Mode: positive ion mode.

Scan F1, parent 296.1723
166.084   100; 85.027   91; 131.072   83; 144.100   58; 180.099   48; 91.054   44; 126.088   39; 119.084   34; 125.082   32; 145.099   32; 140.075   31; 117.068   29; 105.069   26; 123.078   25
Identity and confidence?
Formula: undetermined. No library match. RT = 322 s

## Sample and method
Organism or sample type: Homo sapiens
MS platform: maXis
Preparation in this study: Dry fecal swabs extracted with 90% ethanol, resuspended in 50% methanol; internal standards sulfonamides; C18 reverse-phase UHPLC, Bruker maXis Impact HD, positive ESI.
Material: feces (swab extract)
Method: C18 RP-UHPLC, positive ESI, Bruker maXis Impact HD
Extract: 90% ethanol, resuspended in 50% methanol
Project: feeding study
Accession: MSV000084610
